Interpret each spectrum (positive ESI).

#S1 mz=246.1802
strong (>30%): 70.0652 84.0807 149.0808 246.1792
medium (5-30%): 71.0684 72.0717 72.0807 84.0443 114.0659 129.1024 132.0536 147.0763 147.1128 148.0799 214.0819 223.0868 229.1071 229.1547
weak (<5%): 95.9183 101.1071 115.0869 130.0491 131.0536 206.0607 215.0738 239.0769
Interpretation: Likely formula C11H23N3O3 ([M+H]+, ion C11H24N3O3+). Likely class: Carboxylic acids and derivatives. Confidence 0.80. RT 148 s.
Annotated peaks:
70.0652 C4H8N+ (C7H16N2O3 lost)
72.0807 C4H10N+ (C7H14N2O3 lost)
84.0443 C4H6NO+ (C7H18N2O2 lost)
84.0807 C5H10N+ (C6H14N2O3 lost)
101.1071 C5H13N2+ (C6H11NO3 lost)
114.0659 C4H8N3O+ (C7H16O2 lost)
115.0869 C5H11N2O+ (C6H13NO2 lost)
129.1024 C6H13N2O+ (C5H11NO2 lost)
147.0763 C5H11N2O3+ (C6H13N lost)
147.1128 C6H15N2O2+ (C5H9NO lost)
229.1547 C11H21N2O3+ (NH3 lost)
246.1792 precursor

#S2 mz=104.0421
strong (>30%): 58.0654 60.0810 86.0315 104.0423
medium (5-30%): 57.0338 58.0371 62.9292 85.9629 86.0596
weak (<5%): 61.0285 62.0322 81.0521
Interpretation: Best ion formula, uncertain: C4H7O3+. What was isolated is the M+1 isotope of that ion. RT 148 s.

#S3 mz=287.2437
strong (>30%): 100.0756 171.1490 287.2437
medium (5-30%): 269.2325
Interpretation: [M+H]+ of C14H30N4O2, probably N1,N12-Diacetylspermine, CC(=O)NCCCNCCCCNCCCNC(C)=O. Likely class: Carboximidic acids and derivatives. Confidence 0.72. RT 149 s.
Annotated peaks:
100.0756 C5H10NO+ (C9H21N3O lost)
171.1490 C9H19N2O+ (C5H12N2O lost)
269.2325 C14H29N4O+ (H2O lost)
287.2437 precursor
Structure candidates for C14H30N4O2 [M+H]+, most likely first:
N1,N12-Diacetylspermine, CC(=O)NCCCNCCCCNCCCNC(C)=O: 0.72
none of these: 0.28

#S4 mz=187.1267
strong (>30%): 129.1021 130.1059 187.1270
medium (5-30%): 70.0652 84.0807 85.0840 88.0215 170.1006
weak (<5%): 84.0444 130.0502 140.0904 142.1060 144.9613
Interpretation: The ion is C8H16N3O2+. What was isolated is the M+1 isotope of that ion. RT 150 s.

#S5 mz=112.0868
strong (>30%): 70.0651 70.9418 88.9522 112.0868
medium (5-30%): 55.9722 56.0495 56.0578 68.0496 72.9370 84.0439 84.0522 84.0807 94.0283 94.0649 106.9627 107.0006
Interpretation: Likely formula C5H9N3 ([M+H]+, ion C5H10N3+). RT 150 s.

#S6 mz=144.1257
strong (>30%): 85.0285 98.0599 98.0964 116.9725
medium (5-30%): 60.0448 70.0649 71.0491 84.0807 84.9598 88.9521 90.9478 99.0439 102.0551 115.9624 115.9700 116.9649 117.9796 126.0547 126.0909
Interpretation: Small ions: 98.0964 C6H12N+, 84.0807 C5H10N+, 71.0491 C4H7O+, 70.0649 C4H8N+. No formula scored well. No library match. RT 150 s.

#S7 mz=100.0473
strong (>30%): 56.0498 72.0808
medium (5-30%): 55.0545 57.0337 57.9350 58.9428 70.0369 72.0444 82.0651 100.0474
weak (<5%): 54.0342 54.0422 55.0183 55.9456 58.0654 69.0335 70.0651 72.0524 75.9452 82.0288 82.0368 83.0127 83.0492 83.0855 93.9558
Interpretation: No formula scored well. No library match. RT 151 s.

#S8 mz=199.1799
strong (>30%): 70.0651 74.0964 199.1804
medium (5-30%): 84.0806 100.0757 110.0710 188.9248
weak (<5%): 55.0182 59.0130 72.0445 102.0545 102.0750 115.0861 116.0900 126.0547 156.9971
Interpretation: Best ion formula, uncertain: C11H23N2O+. Confidence 0.81. RT 152 s.
Annotated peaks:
70.0651 C4H8N+ (C7H15NO lost)
74.0964 C4H12N+ (C7H11NO lost)
84.0806 C5H10N+ (C6H13NO lost)
100.0757 C5H10NO+ (C6H13N lost)
199.1804 precursor

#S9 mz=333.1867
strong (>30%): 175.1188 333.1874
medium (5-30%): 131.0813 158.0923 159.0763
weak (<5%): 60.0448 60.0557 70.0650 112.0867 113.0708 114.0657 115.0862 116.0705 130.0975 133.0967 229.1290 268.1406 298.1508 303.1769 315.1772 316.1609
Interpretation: Best ion formula, uncertain: C12H25N6O5+. Confidence 0.77. RT 152 s.
Annotated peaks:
70.0650 C4H8N+
112.0867 C5H10N3+
115.0862 C5H11N2O+
116.0705 C5H10NO2+
131.0813 C5H11N2O2+
158.0923 C6H12N3O2+ (C6H13N3O3 lost)
159.0763 C6H11N2O3+ (C6H14N4O2 lost)
175.1188 C6H15N4O2+ (C6H10N2O3 lost)
229.1290 C9H17N4O3+ (C3H8N2O2 lost)
268.1406 C11H18N5O3+ (CH7NO2 lost)
298.1508 C12H20N5O4+ (H2O + NH3 lost)
303.1769 C11H23N6O4+ (CH2O lost)
316.1609 C12H22N5O5+ (NH3 lost)
333.1874 precursor
Structure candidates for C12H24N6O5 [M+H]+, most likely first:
Gly-Thr-Arg, CC(O)C(NC(=O)CN)C(=O)NC(CCCN=C(N)N)C(=O)O: 0.19
Ser-Ala-Arg, CC(NC(=O)C(N)CO)C(=O)NC(CCCN=C(N)N)C(=O)O: 0.17
Ala-Ser-Arg, CC(N)C(=O)NC(CO)C(=O)NC(CCCN=C(N)N)C(=O)O: 0.10
Thr-Gly-Arg, CC(O)C(N)C(=O)NCC(=O)NC(CCCN=C(N)N)C(=O)O: 0.03
CNCC(=O)NC(CO)C(=O)NC(CCCN=C(N)N)C(=O)O (in silico): 0.03
none of these: 0.48

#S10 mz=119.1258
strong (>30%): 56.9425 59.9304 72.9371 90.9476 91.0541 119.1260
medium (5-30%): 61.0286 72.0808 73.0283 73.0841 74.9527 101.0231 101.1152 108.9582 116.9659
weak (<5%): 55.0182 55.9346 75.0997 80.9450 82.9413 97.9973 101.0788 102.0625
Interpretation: Best ion formula, uncertain: C6H16NO+. What was isolated is the M+1 isotope of that ion. RT 153 s.

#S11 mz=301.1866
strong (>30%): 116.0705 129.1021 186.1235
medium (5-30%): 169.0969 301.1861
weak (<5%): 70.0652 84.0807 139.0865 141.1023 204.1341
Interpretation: [M+H]+ of C13H24N4O4; a weak lead is Gly-Lys-Pro, NCCCCC(NC(=O)CN)C(=O)N1CCCC1C(=O)O or something close to it. Likely class: Polypeptides. Confidence 0.61. RT 154 s.
Annotated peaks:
84.0807 C5H10N+
116.0705 C5H10NO2+ (C8H15N3O2 lost)
129.1021 C6H13N2O+ (C7H12N2O3 lost)
141.1023 C7H13N2O+ (C6H12N2O3 lost)
169.0969 C8H13N2O2+ (C5H12N2O2 lost)
186.1235 C8H16N3O2+ (C5H9NO2 lost)
301.1861 precursor
Structure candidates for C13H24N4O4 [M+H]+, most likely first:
Gly-Lys-Pro, NCCCCC(NC(=O)CN)C(=O)N1CCCC1C(=O)O: 0.61
none of these: 0.39

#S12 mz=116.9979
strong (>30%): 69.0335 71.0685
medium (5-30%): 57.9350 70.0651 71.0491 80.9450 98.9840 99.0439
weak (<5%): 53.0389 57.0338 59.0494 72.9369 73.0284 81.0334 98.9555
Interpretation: No formula scored well. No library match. RT 155 s.

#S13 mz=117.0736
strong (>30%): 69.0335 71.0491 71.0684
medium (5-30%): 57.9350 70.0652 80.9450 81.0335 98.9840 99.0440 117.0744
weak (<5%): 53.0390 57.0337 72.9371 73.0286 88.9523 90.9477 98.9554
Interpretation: Best ion formula, uncertain: C5H10NO2+. What was isolated is the M+1 isotope of that ion. Confidence 0.73. RT 156 s.

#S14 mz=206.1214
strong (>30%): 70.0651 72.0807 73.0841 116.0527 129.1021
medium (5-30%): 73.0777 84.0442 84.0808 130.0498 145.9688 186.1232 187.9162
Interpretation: Best ion formula, uncertain: C8H17N2O4+. What was isolated is the M+1 isotope of that ion. Confidence 0.74. RT 156 s.

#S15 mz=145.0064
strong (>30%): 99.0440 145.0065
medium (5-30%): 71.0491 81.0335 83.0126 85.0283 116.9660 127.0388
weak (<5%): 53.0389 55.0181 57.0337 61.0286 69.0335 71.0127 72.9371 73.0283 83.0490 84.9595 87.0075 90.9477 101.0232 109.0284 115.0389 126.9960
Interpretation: Small ions: 85.0283 C4H5O2+, 83.0126 C4H3O2+, 81.0335 C5H5O+, 69.0335 C4H5O+, 57.0337 C3H5O+, 53.0389 C4H5+. No formula scored well. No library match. RT 159 s.

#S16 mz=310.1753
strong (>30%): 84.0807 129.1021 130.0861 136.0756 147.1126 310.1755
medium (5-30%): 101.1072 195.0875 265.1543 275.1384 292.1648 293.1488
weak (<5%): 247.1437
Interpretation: [M+H]+ of C15H23N3O4; a weak lead is tyrosyllysine, NCCCCC(NC(=O)C(N)Cc1ccc(O)cc1)C(=O)O or something close to it. Confidence 0.58. RT 159 s.
Annotated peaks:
84.0807 C5H10N+
101.1072 C5H13N2+
129.1021 C6H13N2O+ (C9H11NO3 lost)
130.0861 C6H12NO2+ (C9H12N2O2 lost)
136.0756 C8H10NO+ (C7H14N2O3 lost)
147.1126 C6H15N2O2+ (C9H9NO2 lost)
247.1437 C14H19N2O2+ (CH5NO2 lost)
265.1543 C14H21N2O3+ (CH3NO lost)
275.1384 C15H19N2O3+ (H2O + NH3 lost)
292.1648 C15H22N3O3+ (H2O lost)
293.1488 C15H21N2O4+ (NH3 lost)
310.1755 precursor
Structure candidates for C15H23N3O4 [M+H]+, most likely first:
tyrosyllysine, NCCCCC(NC(=O)C(N)Cc1ccc(O)cc1)C(=O)O: 0.58
none of these: 0.42

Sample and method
Species: Homo sapiens
Preparation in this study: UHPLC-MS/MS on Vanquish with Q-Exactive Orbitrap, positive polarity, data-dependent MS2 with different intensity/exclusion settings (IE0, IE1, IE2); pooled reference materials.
Sample metadata: method: LC-MS/MS positive, data-dependent MS2 setting IE2; material: saliva
Study: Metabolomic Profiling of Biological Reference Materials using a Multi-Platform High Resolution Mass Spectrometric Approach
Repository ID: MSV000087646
